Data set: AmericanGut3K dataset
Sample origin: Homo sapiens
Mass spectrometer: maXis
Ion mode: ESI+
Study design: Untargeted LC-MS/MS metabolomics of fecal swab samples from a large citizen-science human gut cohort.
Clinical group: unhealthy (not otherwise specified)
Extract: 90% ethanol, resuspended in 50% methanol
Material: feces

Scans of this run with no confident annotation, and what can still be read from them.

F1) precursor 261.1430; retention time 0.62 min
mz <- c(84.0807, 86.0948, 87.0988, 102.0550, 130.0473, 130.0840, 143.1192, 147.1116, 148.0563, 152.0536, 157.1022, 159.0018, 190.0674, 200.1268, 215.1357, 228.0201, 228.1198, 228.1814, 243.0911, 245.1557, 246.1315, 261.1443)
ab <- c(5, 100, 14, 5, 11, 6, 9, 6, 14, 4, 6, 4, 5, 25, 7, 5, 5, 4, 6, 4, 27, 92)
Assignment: Ion formula C11H21N2O5+; adduct and structure open. This scan alone may not settle the call.

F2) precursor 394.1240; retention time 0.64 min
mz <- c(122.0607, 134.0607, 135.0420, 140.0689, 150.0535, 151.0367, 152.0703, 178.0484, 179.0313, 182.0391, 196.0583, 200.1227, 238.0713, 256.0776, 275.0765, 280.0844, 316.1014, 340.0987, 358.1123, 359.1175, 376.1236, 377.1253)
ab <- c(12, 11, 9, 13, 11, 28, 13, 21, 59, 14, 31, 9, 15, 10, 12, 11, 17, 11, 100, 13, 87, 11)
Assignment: Small ions: 122.0607 C7H8NO+. Formula: undetermined. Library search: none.

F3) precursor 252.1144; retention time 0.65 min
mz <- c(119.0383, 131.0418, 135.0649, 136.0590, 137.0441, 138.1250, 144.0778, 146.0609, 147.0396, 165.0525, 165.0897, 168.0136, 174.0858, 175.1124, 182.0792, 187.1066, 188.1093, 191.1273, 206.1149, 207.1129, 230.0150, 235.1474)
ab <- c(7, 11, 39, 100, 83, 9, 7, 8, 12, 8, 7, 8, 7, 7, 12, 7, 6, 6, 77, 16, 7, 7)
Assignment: Formula: undetermined. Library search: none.
